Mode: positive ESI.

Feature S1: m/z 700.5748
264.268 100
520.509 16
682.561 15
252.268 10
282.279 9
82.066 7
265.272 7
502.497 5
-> Likely the lipid HexCer 34:1;O2 (C40H77NO8, [M+H]+). Eluted at 850 s.

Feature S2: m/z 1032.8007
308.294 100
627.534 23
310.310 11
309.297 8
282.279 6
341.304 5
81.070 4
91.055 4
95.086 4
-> Tentative composition C61H111NO9P+. Eluted at 1000 s.

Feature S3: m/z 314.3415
314.341 100 C20H44NO+ (precursor)
58.066 49 C3H8N+
270.307 13
57.070 11 C4H9+
92.021 5
95.086 5 C7H11+
62.061 4 C2H8NO+
67.055 4 C5H7+
71.086 3 C5H11+
224.831 3
81.070 3 C6H9+
69.888 3
169.055 3
279.232 3
92.929 3
90.064 3
85.102 3 C6H13+
90.079 2
-> Ion C20H44NO+, likely [M+H]+ of C20H43NO; structure open. Estimated probability 0.73. Eluted at 376 s.

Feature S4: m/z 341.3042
341.305 100 C21H41O3+ (precursor)
71.086 31 C5H11+
57.071 27 C4H9+
95.086 17 C7H11+
85.102 14 C6H13+
92.022 12
81.070 11 C6H9+
299.061 10
97.102 10 C7H13+
57.034 10 C3H5O+
83.086 9 C6H11+
69.070 9 C5H9+
67.055 9 C5H7+
73.047 5
55.055 5 C4H7+
109.102 4 C8H13+
91.058 3
300.325 3
-> Likely the lipid MG 18:0 (C21H42O4, [M+H-H2O]+). Estimated probability 0.90. Eluted at 991 s.

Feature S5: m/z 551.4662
279.231 100
81.070 61 C6H9+
95.086 59 C7H11+
67.055 41 C5H7+
109.101 29 C8H13+
71.086 19 C5H11+
57.071 18 C4H9+
93.070 16 C7H9+
92.021 16
83.086 15 C6H11+
107.086 14 C8H11+
137.132 14 C10H17+
69.070 14 C5H9+
97.101 8 C7H13+
123.117 7 C9H15+
79.055 7 C6H7+
121.101 6 C9H13+
85.102 6 C6H13+
-> Tentative composition C34H63O5+. Estimated probability 0.69. Eluted at 834 s.

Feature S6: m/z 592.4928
279.232 100
81.070 95 C6H9+
95.086 85 C7H11+
67.055 74 C5H7+
59.061 49
104.107 42
109.102 37 C8H13+
93.070 22 C7H9+
69.071 20 C5H9+
123.117 19 C9H15+
121.101 18 C9H13+
137.132 17 C10H17+
107.086 17 C8H11+
83.086 16 C6H11+
195.036 16
92.023 16
557.457 15 C36H61O4+
97.101 13 C7H13+
-> The ion is C36H66NO5+. Estimated probability 0.93. Eluted at 603 s.

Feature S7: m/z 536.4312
354.409 100
299.062 52
95.086 36 C7H11+
81.070 32 C6H9+
85.029 18 C4H5O2+
163.148 18 C12H19+
93.070 16 C7H9+
167.055 13
121.102 13 C9H13+
57.071 13 C4H9+
69.071 12 C5H9+
67.055 11 C5H7+
71.086 11 C5H11+
297.330 11
119.085 10 C9H11+
223.169 9
337.884 9
88.076 9 C4H10NO+
-> Tentative composition C32H58NO5+. Estimated probability 0.77. Eluted at 510 s.

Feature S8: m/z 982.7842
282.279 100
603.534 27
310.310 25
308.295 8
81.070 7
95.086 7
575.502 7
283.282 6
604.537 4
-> Tentative composition C57H109NO9P+. Eluted at 1003 s.

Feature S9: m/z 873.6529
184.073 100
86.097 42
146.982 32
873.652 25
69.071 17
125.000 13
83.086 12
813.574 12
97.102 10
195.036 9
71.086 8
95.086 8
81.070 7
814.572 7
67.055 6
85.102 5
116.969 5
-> Small ions: 97.102 C7H13+, 95.086 C7H11+, 86.097 C5H12N+, 85.102 C6H13+, 83.086 C6H11+, 81.070 C6H9+, 71.086 C5H11+, 67.055 C5H7+. Formula: undetermined. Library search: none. Eluted at 945 s.

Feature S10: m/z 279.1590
149.023 100 C8H5O3+
57.071 10 C4H9+
167.034 5 C8H7O4+
80.948 4
219.057 4
-> Tentatively MEHP, CCCCC(CC)COC(=O)c1ccccc1C(=O)O or a related isomer (C16H22O4, [M+H]+). Estimated probability 0.65. Eluted at 1316 s.
Candidates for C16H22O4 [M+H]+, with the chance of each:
  MEHP, CCCCC(CC)COC(=O)c1ccccc1C(=O)O (0.33)
  Octyl hydrogen phthalate, CCCCCCCCOC(=O)c1ccccc1C(=O)O (0.04)
  none of these (0.63)

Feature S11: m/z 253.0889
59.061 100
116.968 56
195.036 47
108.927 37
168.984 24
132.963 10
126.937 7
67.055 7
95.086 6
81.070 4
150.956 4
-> Small ions: 95.086 C7H11+, 67.055 C5H7+. Formula: undetermined. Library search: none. Eluted at 443 s.

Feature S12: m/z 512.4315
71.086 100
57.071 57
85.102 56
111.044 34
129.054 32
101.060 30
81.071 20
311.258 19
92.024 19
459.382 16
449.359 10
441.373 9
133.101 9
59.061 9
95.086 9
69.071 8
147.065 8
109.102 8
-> Small ions: 133.101 C10H13+, 129.054 C6H9O3+, 111.044 C6H7O2+, 109.102 C8H13+, 101.060 C5H9O2+, 95.086 C7H11+, 85.102 C6H13+, 81.071 C6H9+, 71.086 C5H11+. Formula: undetermined. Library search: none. Eluted at 313 s.

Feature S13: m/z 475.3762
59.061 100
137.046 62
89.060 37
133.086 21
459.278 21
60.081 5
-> Small ions: 137.046 C5H5N4O+, 89.060 C4H9O2+. Formula: undetermined. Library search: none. Eluted at 487 s.

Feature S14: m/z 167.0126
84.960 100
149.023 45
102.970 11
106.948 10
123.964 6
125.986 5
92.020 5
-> Reads as inorganic or metal-containing ion. Estimated probability 0.80. Eluted at 1497 s.

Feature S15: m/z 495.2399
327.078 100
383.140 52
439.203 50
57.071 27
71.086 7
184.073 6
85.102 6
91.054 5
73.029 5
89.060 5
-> Small ions: 91.054 C7H7+, 85.102 C6H13+, 73.029 C3H5O2+, 71.086 C5H11+. Formula: undetermined. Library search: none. Eluted at 895 s.

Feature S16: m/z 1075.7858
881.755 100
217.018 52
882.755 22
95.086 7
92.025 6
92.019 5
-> Small ions: 95.086 C7H11+, 92.025 C4H2N3+. Formula: undetermined. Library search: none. Eluted at 1138 s.

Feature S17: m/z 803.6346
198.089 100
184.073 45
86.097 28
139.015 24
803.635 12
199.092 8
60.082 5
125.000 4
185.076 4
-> Likely the lipid PC 37:1 (C45H88NO8P, [M+H]+). The selected precursor is its M+1 isotope peak. Estimated probability 0.83. Eluted at 922 s.

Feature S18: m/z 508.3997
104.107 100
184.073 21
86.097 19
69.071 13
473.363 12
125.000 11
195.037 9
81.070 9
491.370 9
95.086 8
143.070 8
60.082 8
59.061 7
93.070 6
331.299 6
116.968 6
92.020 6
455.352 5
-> Ranked ion formulas (unconfirmed): C30H54NO5+ 0.88. Assuming C30H54NO5+: fragments: 473.363 C30H49O4+, 143.070 C7H11O3+, 95.086 C7H11+, 93.070 C7H9+, 81.070 C6H9+, 69.071 C5H9+. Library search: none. Eluted at 291 s.

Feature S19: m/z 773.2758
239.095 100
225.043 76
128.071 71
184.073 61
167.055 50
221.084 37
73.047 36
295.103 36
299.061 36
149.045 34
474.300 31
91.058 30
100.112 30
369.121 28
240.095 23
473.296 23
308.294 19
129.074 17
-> Reads as siloxane background ion. Estimated probability 0.95. Eluted at 982 s.

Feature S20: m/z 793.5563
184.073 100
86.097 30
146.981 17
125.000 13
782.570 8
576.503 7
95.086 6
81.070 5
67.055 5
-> Small ions: 95.086 C7H11+, 86.097 C5H12N+, 81.070 C6H9+. Formula: undetermined. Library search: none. Eluted at 741 s.

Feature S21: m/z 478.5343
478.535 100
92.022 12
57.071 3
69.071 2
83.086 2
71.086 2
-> Small ions: 83.086 C6H11+, 71.086 C5H11+. Formula: undetermined. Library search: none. Eluted at 790 s.

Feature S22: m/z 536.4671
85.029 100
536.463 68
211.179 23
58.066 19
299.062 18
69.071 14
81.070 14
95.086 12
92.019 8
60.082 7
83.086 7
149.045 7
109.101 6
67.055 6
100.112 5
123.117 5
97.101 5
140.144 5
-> Ranked ion formulas (unconfirmed): C33H62NO4+ 0.55. Assuming C33H62NO4+: main product ions: 140.144 C9H18N+, 123.117 C9H15+, 109.101 C8H13+, 100.112 C6H14N+, 97.101 C7H13+, 95.086 C7H11+, 85.029 C4H5O2+, 83.086 C6H11+, 81.070 C6H9+, 69.071 C5H9+, 67.055 C5H7+, 60.082 C3H10N+, 58.066 C3H8N+. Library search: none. Eluted at 501 s.

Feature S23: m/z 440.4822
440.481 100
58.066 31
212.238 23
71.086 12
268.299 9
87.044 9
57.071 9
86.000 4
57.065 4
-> Small ions: 87.044 C4H7O2+, 57.071 C4H9+. Formula: undetermined. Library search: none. Eluted at 649 s.

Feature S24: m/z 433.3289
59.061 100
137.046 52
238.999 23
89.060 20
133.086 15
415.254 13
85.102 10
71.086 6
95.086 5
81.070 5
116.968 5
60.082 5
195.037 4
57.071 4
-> Small ions: 137.046 C5H5N4O+, 133.086 C6H13O3+, 95.086 C7H11+, 89.060 C4H9O2+, 85.102 C6H13+, 81.070 C6H9+, 71.086 C5H11+. Formula: undetermined. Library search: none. Eluted at 334 s.

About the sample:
Species: Homo sapiens
Instrument: Q-Exactive MS
Study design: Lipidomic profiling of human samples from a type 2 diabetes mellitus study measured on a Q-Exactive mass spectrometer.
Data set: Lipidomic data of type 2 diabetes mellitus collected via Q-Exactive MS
Keywords: metabolomics
